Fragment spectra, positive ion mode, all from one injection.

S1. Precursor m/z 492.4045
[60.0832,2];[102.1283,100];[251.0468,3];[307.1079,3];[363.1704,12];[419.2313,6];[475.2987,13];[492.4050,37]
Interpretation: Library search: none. Ranked ion formulas (unconfirmed): C30H54NO4+ (47% of fragment height). By mass alone: 102.1283 C6H16N+. Elutes at 11.3 min.

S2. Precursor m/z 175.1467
[55.0583,3];[77.0407,7];[79.0579,3];[81.0730,5];[91.0540,13] (C7H7+ loss of C6H12);[93.0736,5];[95.0819,5];[105.0707,16] (C8H9+ loss of C5H10);[117.0715,6];[119.0842,14] (C9H11+ loss of C4H8);[119.0960,3];[129.0671,6];[131.0854,5] (C10H11+ loss of C3H8);[133.1003,22] (C10H13+ loss of C3H6);[133.9749,3];[145.0999,8] (C11H13+ loss of C2H6);[147.1140,8];[175.1481,100] (precursor)
Interpretation: Best ion formula, uncertain: C13H19+. This scan alone may not settle the call. Confidence 0.89. Elutes at 11.0 min.

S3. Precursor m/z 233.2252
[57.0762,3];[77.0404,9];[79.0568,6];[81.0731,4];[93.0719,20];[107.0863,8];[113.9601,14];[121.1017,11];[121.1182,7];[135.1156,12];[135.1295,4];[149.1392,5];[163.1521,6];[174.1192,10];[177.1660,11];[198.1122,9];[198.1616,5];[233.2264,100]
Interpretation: Composition C17H29+; not identified further. This scan alone may not settle the call. Elutes at 11.0 min.

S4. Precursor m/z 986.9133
[88.1124,3];[102.1277,13];[321.1927,1];[591.5301,1] (C38H71O4+);[601.5189,2] (C39H69O4+);[602.5764,1];[603.5226,1];[885.7572,1];[986.9012,100] (precursor)
Interpretation: Best ion formula, uncertain: C63H120NO6+. Confidence 0.80. Elutes at 10.7 min.

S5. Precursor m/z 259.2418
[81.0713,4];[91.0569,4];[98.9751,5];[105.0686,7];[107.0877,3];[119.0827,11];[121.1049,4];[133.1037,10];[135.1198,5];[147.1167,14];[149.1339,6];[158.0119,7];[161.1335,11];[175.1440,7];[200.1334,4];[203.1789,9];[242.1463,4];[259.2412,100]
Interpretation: Composition C19H31+; not identified further. This scan alone may not settle the call. Elutes at 10.7 min.

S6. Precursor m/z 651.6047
[81.0715,2];[121.1004,1] (C9H13+);[149.1313,1] (C11H17+);[161.1313,1] (C12H17+);[175.1465,1] (C13H19+);[205.1935,1] (C15H25+);[229.1919,2];[243.2070,2];[247.2456,1];[273.2624,1];[349.3130,2];[355.3222,1];[363.3274,27] (C24H43O2+);[369.3504,27] (C27H45+);[375.3227,4] (C25H43O2+);[375.3484,1];[649.5161,1];[651.6081,100] (precursor)
Interpretation: Tentatively the lipid CE 18:1 (C45H78O2, [M+H]+). Confidence 0.59. Elutes at 11.0 min.

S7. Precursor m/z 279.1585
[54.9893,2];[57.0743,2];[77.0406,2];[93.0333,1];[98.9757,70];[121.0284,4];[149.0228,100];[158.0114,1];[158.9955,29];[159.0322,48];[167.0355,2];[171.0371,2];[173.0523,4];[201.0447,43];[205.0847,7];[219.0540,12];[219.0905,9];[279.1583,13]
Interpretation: Reads as calcium adduct ion (CaC10H27N2O4+). Confidence 0.73. Elutes at 11.1 min.

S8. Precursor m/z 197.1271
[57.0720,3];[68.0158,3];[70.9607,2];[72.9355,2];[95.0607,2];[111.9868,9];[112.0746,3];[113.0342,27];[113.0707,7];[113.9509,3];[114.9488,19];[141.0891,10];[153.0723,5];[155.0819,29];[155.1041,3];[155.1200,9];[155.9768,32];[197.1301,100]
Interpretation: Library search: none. No confident formula. By mass alone: 113.0707 C5H9N2O+, 95.0607 C5H7N2+. Elutes at 11.5 min.

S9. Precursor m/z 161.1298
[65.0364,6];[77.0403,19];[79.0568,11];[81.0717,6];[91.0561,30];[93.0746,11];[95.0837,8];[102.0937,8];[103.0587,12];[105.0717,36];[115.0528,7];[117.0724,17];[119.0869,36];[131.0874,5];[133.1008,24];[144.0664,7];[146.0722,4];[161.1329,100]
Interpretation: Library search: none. No confident formula. Elutes at 11.0 min.

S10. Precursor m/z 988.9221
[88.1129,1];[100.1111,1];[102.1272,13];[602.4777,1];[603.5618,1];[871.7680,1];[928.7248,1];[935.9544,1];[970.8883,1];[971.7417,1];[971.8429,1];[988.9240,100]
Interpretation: Composition C63H122NO6+; not identified further. This scan alone may not settle the call. Confidence 0.98. Elutes at 10.9 min.

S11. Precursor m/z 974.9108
[74.0972,1];[88.1124,9];[102.1290,1];[181.0853,1] (C10H13O3+);[603.5001,4];[629.5537,1];[737.6362,3];[872.7504,3];[872.8038,1] (C56H106NO5+);[873.7855,16] (C56H105O6+);[873.8266,2] (C57H109O5+);[956.9276,3];[957.7808,1];[974.9003,100] (precursor)
Interpretation: Best ion formula, uncertain: C62H120NO6+. This scan alone may not settle the call. Confidence 0.83. Elutes at 10.9 min.

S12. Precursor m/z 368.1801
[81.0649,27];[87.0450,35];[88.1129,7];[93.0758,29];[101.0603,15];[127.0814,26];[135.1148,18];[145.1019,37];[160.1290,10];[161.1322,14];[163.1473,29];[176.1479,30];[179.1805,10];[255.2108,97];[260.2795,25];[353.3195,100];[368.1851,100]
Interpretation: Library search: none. No confident formula. By mass alone: 161.1322 C12H17+, 145.1019 C11H13+, 101.0603 C5H9O2+, 88.1129 C5H14N+, 87.0450 C4H7O2+. Elutes at 10.7 min.

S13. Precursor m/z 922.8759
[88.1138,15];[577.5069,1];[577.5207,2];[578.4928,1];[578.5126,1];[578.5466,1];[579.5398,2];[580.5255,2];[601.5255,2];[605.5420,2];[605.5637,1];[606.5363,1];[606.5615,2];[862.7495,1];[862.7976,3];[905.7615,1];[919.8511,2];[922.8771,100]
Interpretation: Best ion formula, uncertain: C58H116NO6+. Elutes at 10.8 min.

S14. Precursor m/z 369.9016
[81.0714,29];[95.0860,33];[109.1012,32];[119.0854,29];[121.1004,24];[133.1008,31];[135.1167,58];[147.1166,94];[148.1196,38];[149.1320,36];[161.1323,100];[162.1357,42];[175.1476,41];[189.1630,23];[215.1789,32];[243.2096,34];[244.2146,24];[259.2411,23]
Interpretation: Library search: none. No confident formula. By mass alone: 161.1323 C12H17+, 149.1320 C11H17+, 147.1166 C11H15+, 135.1167 C10H15+, 133.1008 C10H13+, 119.0854 C9H11+, 109.1012 C8H13+, 95.0860 C7H11+. Elutes at 11.0 min.

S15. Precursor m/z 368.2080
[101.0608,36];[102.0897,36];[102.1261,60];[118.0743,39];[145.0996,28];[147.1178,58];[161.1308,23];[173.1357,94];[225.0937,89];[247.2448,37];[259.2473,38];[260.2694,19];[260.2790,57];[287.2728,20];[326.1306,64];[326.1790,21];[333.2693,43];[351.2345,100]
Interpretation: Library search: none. No confident formula. By mass alone: 147.1178 C11H15+, 101.0608 C5H9O2+. Elutes at 11.0 min.

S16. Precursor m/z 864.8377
[549.4912,7];[563.5372,16] (C37H71O3+);[565.4688,3];[565.5455,100];[577.5156,22];[579.5378,7] (C37H71O4+);[579.5699,3];[584.5784,4];[591.5258,15];[591.5674,82] (C39H75O3+);[593.5739,14];[604.5333,3];[619.5906,5];[647.6417,3];[782.5684,16];[804.6150,5];[847.8230,15];[847.8768,4]
Interpretation: Composition C55H110NO5+; not identified further. This scan alone may not settle the call. Confidence 0.97. Elutes at 11.3 min.

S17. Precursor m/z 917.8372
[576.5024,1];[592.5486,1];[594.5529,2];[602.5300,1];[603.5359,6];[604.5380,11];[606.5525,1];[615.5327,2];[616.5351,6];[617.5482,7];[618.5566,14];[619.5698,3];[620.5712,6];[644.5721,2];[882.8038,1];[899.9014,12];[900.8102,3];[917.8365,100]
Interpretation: Best ion formula, uncertain: C58H110NO6+. Elutes at 10.8 min.

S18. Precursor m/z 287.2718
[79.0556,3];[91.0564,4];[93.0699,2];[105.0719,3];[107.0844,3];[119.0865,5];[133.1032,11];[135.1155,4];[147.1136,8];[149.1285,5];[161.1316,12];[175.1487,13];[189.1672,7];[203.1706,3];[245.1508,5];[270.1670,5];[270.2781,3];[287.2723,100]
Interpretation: Best ion formula, uncertain: C21H35+. Elutes at 10.7 min.

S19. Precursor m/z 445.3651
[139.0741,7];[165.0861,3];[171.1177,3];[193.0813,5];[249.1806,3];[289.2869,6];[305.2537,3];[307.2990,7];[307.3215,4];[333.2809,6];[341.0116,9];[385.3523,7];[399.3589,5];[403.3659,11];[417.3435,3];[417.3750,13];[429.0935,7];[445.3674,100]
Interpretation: Composition C29H49O3+; not identified further. This scan alone may not settle the call. Elutes at 11.0 min.

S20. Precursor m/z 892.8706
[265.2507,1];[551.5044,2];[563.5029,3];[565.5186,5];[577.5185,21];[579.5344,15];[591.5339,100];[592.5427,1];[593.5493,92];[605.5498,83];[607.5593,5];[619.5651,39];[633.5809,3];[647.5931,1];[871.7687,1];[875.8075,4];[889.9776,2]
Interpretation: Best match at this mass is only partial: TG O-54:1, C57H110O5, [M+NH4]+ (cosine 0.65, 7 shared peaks). No confident formula. Elutes at 10.9 min.

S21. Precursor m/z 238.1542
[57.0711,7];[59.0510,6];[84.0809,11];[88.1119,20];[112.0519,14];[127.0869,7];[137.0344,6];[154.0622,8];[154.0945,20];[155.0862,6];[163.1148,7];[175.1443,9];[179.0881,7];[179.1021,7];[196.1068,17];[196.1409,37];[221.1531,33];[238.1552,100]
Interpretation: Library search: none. No confident formula. Mass differences fit C3H6 to 196.1068. By mass alone: 88.1119 C5H14N+, 84.0809 C5H10N+, 57.0711 C4H9+. Elutes at 11.6 min.

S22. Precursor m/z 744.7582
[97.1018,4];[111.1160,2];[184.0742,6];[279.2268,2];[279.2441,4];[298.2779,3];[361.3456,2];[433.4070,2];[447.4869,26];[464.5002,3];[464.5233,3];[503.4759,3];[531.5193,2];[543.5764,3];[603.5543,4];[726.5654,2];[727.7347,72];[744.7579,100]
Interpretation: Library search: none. No confident formula. Mass differences fit NH3 to 727.7347. By mass alone: 97.1018 C7H13+. Elutes at 11.5 min.

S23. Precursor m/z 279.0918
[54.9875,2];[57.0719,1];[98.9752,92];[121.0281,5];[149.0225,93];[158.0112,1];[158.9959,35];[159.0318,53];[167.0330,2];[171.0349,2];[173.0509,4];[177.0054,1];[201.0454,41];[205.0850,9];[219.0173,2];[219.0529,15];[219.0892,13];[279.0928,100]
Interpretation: Reads as metal adduct ion. Confidence 0.56. Elutes at 11.5 min.

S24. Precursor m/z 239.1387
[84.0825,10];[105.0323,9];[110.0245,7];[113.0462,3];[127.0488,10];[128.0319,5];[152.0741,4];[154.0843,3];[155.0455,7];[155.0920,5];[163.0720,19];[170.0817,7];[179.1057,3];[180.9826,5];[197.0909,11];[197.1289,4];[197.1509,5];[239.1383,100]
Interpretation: Best ion formula, uncertain: C12H19N2O3+. The call may need more than this one scan. Elutes at 11.4 min.

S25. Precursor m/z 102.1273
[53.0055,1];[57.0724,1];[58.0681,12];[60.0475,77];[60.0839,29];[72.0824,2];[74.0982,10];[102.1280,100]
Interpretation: Best ion formula, uncertain: C6H16N+. Much of the strong signal is not assigned to this ion. Elutes at 11.4 min.

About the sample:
Organism listed for the study: Homo sapiens
Study design: Obese subfertile women underwent a very low energy diet with liquid meal replacement or standard dietary counseling and education. Plasma was profiled before and after the intervention to assess metabolic effects of weight reduction.
Data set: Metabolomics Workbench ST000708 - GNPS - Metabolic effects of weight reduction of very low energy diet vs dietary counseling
